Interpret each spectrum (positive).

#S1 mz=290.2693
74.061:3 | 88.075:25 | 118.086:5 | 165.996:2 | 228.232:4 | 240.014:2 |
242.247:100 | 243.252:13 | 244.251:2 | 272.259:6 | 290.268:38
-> Ion formula probably C16H36NO3+. Estimated probability 0.50. RT = 5.5 min.
Annotated peaks: 88.075 C4H10NO+; 118.086 C5H12NO2+; 228.232 C14H30NO+ (loss of C2H6O2); 242.247 C15H32NO+ (loss of CH4O2); 272.259 C16H34NO2+ (loss of H2O); 290.268 precursor
Chance of each structure for C16H36NO3 [M]+: dodecyl-hydroxy-bis(2-hydroxyethyl)azanium, CCCCCCCCCCCC[N+](O)(CCO)CCO (0.43); none of these (0.57)

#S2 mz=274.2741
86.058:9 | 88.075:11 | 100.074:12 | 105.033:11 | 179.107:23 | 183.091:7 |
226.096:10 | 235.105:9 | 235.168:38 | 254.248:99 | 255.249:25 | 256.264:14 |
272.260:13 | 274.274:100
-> Ion formula C16H36NO2+; adduct and structure open. RT = 5.5 min

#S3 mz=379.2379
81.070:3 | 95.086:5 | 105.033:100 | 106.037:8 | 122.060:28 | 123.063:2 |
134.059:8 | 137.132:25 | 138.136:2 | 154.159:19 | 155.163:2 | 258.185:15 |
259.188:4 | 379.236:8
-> [M+H]+ of C24H30N2O2; best candidate, uncertain: N-[(5-benzamido-1,3,3-trimethylcyclohexyl)methyl]benzamide, CC1(C)CC(NC(=O)c2ccccc2)CC(C)(CNC(=O)c2ccccc2)C1. Likely class: Benzene and substituted derivatives. Estimated probability 0.65. RT = 5.8 min.
Annotated peaks: 95.086 C7H11+; 105.033 C7H5O+; 122.060 C7H8NO+; 134.059 C8H8NO+; 137.132 C10H17+; 154.159 C10H20N+; 258.185 C17H24NO+; 379.236 precursor
Chance of each structure for C24H30N2O2 [M+H]+: N-[(5-benzamido-1,3,3-trimethylcyclohexyl)methyl]benzamide, CC1(C)CC(NC(=O)c2ccccc2)CC(C)(CNC(=O)c2ccccc2)C1 (0.65); N-[4-(2-benzamidopropan-2-yl)-1-methylcyclohexyl]benzamide, CC1(NC(=O)c2ccccc2)CCC(C(C)(C)NC(=O)c2ccccc2)CC1 (0.04); none of these (0.31)

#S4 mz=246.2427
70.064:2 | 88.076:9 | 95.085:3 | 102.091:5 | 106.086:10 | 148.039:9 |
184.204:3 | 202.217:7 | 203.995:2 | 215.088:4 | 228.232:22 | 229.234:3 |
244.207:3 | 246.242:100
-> Ion formula C14H32NO2+; adduct and structure open. This scan alone may not settle the call. Estimated probability 0.98. RT = 4.7 min.
Annotated peaks: 95.085 C7H11+; 202.217 C12H28NO+ (loss of C2H4O); 228.232 C14H30NO+ (loss of H2O); 246.242 precursor

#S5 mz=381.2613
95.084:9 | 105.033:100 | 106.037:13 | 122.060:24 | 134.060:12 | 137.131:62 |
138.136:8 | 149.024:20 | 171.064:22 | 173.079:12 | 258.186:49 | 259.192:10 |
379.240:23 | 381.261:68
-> Fragments with one fitting formula: 122.060 C7H8NO+. RT = 6.0 min

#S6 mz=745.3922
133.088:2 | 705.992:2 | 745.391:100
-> Ion C43H54N4NaO6+, likely [M+Na]+ of C43H54N4O6; structure open. Another ion of the same compound would help confirm this. Estimated probability 0.74. RT = 6.1 min

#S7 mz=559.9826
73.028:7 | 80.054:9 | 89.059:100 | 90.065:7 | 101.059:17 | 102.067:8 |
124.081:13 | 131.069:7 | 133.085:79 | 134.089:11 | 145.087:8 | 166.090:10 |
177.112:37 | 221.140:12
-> Fragments with one fitting formula: 89.059 C4H9O2+, 73.028 C3H5O2+. Possible markers: 89.059 (polyethylene glycol unit). RT = 4.5 min

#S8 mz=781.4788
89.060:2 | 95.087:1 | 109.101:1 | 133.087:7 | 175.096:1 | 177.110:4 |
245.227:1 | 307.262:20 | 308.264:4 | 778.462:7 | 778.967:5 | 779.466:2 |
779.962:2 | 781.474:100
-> Fragments with one fitting formula: 109.101 C8H13+, 89.060 C4H9O2+. RT = 6.6 min

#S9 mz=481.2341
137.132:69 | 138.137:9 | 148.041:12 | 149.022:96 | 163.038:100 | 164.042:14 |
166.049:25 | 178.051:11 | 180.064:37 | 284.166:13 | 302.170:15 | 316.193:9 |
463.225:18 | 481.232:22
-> Fragments with one fitting formula: 137.132 C10H17+. RT = 5.5 min

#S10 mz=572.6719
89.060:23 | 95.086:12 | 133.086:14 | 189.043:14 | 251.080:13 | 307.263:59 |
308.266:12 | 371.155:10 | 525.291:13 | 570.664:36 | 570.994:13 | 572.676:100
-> Fragments with one fitting formula: 133.086 C6H13O3+, 95.086 C7H11+, 89.060 C4H9O2+. Possible markers: 133.086 (polyethylene glycol unit), 89.060 (polyethylene glycol unit). RT = 6.6 min

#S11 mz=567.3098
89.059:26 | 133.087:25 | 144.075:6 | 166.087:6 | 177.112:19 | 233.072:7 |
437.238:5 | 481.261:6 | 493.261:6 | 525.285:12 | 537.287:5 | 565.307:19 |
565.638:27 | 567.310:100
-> Fragments with one fitting formula: 89.059 C4H9O2+. Possible markers: 89.059 (polyethylene glycol unit). RT = 4.4 min

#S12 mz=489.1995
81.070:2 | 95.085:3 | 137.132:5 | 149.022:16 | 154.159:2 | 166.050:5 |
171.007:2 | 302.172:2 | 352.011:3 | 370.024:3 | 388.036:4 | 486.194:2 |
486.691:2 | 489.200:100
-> Ion C26H30N2NaO6+, likely [M+Na]+ of C26H30N2O6; structure open. Another ion of the same compound would help confirm this. Estimated probability 0.87. RT = 4.9 min.
Annotated peaks: 81.070 C6H9+; 95.085 C7H11+; 137.132 C10H17+; 149.022 C8H5O3+; 154.159 C10H20N+; 166.050 C8H8NO3+; 302.172 C16H25NNaO3+; 489.200 precursor

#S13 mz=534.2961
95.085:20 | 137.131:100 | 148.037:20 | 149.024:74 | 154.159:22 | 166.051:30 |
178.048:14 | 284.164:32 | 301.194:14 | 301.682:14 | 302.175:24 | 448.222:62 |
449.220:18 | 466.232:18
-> Mass differences fit C5H8 to 466.232. Fragments with one fitting formula: 154.159 C10H20N+. RT = 6.3 min

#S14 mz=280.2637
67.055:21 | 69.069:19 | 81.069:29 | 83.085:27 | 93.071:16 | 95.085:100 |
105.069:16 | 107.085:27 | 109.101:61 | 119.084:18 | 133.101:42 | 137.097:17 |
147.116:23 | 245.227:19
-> Ion formula C18H34NO+; adduct and structure open. Likely class: Fatty Acyls. Estimated probability 1.00. RT = 6.5 min.
Annotated peaks: 69.069 C5H9+; 81.069 C6H9+; 83.085 C6H11+; 95.085 C7H11+; 105.069 C8H9+; 107.085 C8H11+; 109.101 C8H13+; 133.101 C10H13+; 147.116 C11H15+; 245.227 C18H29+ (loss of H2O + NH3)

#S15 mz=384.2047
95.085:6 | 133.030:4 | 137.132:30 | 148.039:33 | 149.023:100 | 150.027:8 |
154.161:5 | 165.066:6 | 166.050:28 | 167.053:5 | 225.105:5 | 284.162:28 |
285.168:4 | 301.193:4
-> Fragments with one fitting formula: 137.132 C10H17+, 95.085 C7H11+. RT = 5.7 min

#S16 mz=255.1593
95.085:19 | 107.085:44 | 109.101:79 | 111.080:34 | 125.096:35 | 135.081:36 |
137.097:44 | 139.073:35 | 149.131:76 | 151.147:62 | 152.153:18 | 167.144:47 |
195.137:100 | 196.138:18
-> Ion C14H23O4+, likely [M+H]+ of C14H22O4; structure open. Estimated probability 0.89. RT = 5.2 min.
Annotated peaks: 95.085 C7H11+; 107.085 C8H11+; 109.101 C8H13+; 111.080 C7H11O+; 125.096 C8H13O+; 135.081 C9H11O+; 137.097 C9H13O+; 149.131 C11H17+; 151.147 C11H19+; 195.137 C12H19O2+ (loss of C2H4O2)

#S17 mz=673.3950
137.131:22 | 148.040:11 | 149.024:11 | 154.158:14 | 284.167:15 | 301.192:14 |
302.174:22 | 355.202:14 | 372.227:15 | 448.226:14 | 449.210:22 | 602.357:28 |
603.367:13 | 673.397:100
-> Ion formula probably C39H53N4O6+. Estimated probability 0.64. RT = 5.6 min.
Annotated peaks: 148.040 C8H6NO2+; 149.024 C8H5O3+; 154.158 C10H20N+; 302.174 C18H24NO3+; 355.202 C21H27N2O3+; 372.227 C21H30N3O3+; 602.357 C36H48N3O5+ (loss of C3H5NO); 673.397 precursor

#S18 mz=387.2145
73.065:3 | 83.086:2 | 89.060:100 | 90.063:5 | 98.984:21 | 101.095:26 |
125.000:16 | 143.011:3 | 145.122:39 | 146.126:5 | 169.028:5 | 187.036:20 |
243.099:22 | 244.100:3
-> [M+H]+ of C16H35O8P, probably bis[2-(2-butoxyethoxy)ethyl] hydrogen phosphate, CCCCOCCOCCOP(=O)(O)OCCOCCOCCCC. Likely class: Organic phosphoric acids and derivatives. Estimated probability 0.70. RT = 4.6 min.
Annotated peaks: 89.060 C4H9O2+; 98.984 H4O4P+; 101.095 C6H13O+ (*CCOCCCC); 125.000 C2H6O4P+; 145.122 C8H17O2+ (*CCOCCOCCCC); 187.036 C4H12O6P+; 243.099 C8H20O6P+ (*OP(=O)(O)OCCOCCOCCCC)
Chance of each structure for C16H35O8P [M+H]+: bis[2-(2-butoxyethoxy)ethyl] hydrogen phosphate, CCCCOCCOCCOP(=O)(O)OCCOCCOCCCC (0.70); none of these (0.30)

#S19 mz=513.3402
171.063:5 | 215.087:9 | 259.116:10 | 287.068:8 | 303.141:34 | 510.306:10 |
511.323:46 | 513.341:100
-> Ion formula probably C26H50NaO8+. This scan alone may not settle the call. RT = 6.1 min

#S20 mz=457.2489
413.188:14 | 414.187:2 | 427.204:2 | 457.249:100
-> Ion formula C29H33N2O3+; adduct and structure open. This scan alone may not settle the call. RT = 6.2 min

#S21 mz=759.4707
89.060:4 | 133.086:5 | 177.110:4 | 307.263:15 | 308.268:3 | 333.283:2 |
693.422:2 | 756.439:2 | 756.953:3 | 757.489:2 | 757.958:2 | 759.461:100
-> Fragments with one fitting formula: 133.086 C6H13O3+, 89.060 C4H9O2+. Possible markers: 133.086 (polyethylene glycol unit), 89.060 (polyethylene glycol unit). RT = 6.6 min

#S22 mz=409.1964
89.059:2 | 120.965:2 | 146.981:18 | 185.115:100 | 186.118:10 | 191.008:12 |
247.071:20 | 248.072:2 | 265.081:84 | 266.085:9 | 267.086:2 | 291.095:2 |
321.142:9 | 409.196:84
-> [M+Na]+ of C16H35O8P; best candidate, uncertain: bis[2-(2-butoxyethoxy)ethyl] hydrogen phosphate, CCCCOCCOCCOP(=O)(O)OCCOCCOCCCC. Likely class: Organic phosphoric acids and derivatives. Estimated probability 0.69. RT = 4.6 min.
Annotated peaks: 146.981 C2H5NaO4P+; 185.115 C8H18NaO3+; 191.008 C4H9NaO5P+; 247.071 C8H17NaO5P+; 265.081 C8H19NaO6P+; 321.142 C12H27NaO6P+ (loss of C4H8O2); 409.196 precursor
Chance of each structure for C16H35O8P [M+Na]+: bis[2-(2-butoxyethoxy)ethyl] hydrogen phosphate, CCCCOCCOCCOP(=O)(O)OCCOCCOCCCC (0.69); none of these (0.31)

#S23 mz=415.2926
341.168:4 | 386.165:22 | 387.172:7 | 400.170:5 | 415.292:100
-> Ion formula probably C23H40N2NaO3+. Another ion of the same compound would help confirm this. RT = 5.3 min

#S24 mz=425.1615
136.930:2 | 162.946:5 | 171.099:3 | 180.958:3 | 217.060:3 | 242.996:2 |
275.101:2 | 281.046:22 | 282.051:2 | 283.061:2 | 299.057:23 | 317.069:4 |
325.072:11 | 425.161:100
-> Likely metal adduct ion. Estimated probability 0.51. RT = 4.6 min

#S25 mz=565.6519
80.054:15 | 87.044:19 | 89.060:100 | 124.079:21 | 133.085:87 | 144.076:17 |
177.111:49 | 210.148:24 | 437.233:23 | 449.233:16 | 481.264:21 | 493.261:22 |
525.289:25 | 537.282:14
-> Fragments with one fitting formula: 133.085 C6H13O3+, 87.044 C4H7O2+. Possible markers: 133.085 (polyethylene glycol unit). RT = 4.5 min

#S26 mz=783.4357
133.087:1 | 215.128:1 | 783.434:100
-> Ion formula C35H68NaO17+; adduct and structure open. Another ion of the same compound would help confirm this. RT = 4.7 min

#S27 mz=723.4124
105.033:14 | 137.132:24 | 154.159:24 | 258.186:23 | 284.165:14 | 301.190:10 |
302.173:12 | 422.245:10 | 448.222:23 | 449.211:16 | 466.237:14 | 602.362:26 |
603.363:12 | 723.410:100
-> Ion C43H55N4O6+, likely [M+H]+ of C43H54N4O6; structure open. Estimated probability 0.80. RT = 6.1 min.
Annotated peaks: 105.033 C7H5O+; 137.132 C10H17+; 154.159 C10H20N+; 258.186 C17H24NO+; 284.165 C18H22NO2+; 301.190 C18H25N2O2+; 302.173 C16H22N4O2+•; 448.222 C26H30N3O4+; 449.211 C31H29O3+; 466.237 C31H32NO3+; 602.362 C41H48NO3+; 723.410 precursor

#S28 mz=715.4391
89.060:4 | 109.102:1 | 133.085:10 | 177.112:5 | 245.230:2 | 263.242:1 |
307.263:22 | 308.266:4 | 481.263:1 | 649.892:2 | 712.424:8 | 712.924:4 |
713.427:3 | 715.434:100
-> Fragments with one fitting formula: 109.102 C8H13+, 89.060 C4H9O2+. Possible markers: 89.060 (polyethylene glycol unit). RT = 6.6 min

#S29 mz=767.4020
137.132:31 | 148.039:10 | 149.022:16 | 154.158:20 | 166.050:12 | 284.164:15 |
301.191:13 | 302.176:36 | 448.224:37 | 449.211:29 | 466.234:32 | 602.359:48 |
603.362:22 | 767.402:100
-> Ion C44H55N4O8+, likely [M+H]+ of C44H54N4O8; structure open. Estimated probability 0.81. RT = 5.8 min.
Annotated peaks: 137.132 C10H17+; 148.039 C8H6NO2+; 149.022 C8H5O3+; 154.158 C10H20N+; 166.050 C8H8NO3+; 284.164 C18H22NO2+; 301.191 C18H25N2O2+; 302.176 C18H24NO3+; 449.211 C31H29O3+; 602.359 C36H48N3O5+; 767.402 precursor

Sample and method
Source given for the study: Marine Sediment
Mass spectrometer: impact
Study design: Marine reef sediment samples were extracted with methanol and profiled by untargeted LC-MS/MS for a molecular networking survey. No experimental treatment groups are defined; samples are environmental sediments with solvent blanks and standard mixes.
Method: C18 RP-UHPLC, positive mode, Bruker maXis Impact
Material: marine reef sediment
Extract: 50% methanol
Study: SEED Sediment Samples Dec 2018
